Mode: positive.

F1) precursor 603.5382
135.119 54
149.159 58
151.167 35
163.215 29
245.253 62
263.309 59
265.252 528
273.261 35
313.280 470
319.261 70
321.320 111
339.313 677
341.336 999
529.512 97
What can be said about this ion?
Best ion formula, uncertain: C39H71O4+. A better scan would help confirm this. Much of the strong signal is not assigned to this ion. Eluted at 17.7 min.

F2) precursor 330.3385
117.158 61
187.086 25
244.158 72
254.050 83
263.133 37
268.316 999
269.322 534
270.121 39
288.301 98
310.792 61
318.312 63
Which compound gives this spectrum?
Composition C20H44NO2+; not identified further. Much of the strong signal is not assigned to this ion. Eluted at 17.7 min.

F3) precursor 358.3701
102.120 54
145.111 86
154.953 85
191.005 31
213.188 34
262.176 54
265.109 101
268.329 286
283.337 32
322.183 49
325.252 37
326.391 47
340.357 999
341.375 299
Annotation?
Best ion formula, uncertain: C22H48NO2+. Eluted at 17.7 min.

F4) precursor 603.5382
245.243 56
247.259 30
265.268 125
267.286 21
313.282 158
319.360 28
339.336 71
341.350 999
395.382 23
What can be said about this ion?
Best ion formula, uncertain: C39H71O4+. A better scan would help confirm this. Much of the strong signal is not assigned to this ion. Eluted at 17.8 min.

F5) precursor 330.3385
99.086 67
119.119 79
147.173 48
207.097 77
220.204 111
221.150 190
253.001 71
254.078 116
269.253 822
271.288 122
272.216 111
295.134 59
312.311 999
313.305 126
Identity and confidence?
Best ion formula, uncertain: C20H44NO2+. Much of the strong signal is not assigned to this ion. Eluted at 17.9 min.

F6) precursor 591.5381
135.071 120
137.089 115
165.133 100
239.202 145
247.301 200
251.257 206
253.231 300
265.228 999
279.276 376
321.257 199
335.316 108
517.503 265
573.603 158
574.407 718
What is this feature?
Best ion formula, uncertain: C38H71O4+. A better scan would help confirm this. Much of the strong signal is not assigned to this ion. Eluted at 17.9 min.

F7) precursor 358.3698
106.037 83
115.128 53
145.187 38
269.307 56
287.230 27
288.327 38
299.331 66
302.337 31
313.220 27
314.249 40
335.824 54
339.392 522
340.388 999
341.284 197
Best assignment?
Composition C22H48NO2+; not identified further. Much of the strong signal is not assigned to this ion. Eluted at 17.9 min.

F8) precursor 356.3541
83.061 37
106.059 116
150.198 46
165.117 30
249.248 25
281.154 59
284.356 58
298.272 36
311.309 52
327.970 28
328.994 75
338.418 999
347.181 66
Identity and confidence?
Best ion formula, uncertain: C22H46NO2+. Much of the strong signal is not assigned to this ion. Eluted at 17.9 min.

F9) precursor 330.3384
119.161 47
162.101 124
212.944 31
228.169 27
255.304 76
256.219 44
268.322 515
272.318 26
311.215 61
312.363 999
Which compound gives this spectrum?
Best ion formula, uncertain: C20H44NO2+. Much of the strong signal is not assigned to this ion. Eluted at 18.0 min.

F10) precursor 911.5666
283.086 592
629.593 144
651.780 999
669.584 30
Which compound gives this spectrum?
Best ion formula, uncertain: C47H85NaO13P+. A better scan would help confirm this. Much of the strong signal is not assigned to this ion. Eluted at 18.0 min.

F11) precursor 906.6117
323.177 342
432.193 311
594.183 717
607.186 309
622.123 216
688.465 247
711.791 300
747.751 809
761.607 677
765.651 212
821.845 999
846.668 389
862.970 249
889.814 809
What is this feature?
Best ion formula, uncertain: C47H89NO13P+. A better scan would help confirm this. Much of the strong signal is not assigned to this ion. Eluted at 18.1 min.

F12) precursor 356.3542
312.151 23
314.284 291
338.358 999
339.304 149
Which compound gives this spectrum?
Composition C22H46NO2+; not identified further. Much of the strong signal is not assigned to this ion. Eluted at 18.1 min.

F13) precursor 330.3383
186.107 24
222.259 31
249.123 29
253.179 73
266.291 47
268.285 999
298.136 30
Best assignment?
Best ion formula, uncertain: C20H44NO2+. Much of the strong signal is not assigned to this ion. Eluted at 18.2 min.

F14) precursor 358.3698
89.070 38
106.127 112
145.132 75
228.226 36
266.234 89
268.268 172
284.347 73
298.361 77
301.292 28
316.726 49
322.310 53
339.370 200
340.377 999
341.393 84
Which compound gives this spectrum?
Best ion formula, uncertain: C22H48NO2+. Eluted at 18.2 min.

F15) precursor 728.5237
146.983 999 C2H5NaO4P+
211.207 25
413.209 29
441.240 28
523.475 466 C33H63O4+
545.457 515 C33H62NaO4+ (C5H14NO4P lost)
669.451 227 C35H67NaO8P+ (C3H9N lost)
728.524 106 C38H76NNaO8P+ (precursor)
What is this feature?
C38H76NNaO8P+; most likely C38H76NO8P as [M+Na]+. No structure assigned. Eluted at 18.4 min.

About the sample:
Sample origin: Homo sapiens
MS platform: LTQ Orbitrap Velos
Study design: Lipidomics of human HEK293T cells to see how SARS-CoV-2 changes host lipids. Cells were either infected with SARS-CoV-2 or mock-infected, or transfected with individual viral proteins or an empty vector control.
Time: 48 h
Treatment: viral protein M plasmid
Material: cells
Strain: HEK293T
Dataset: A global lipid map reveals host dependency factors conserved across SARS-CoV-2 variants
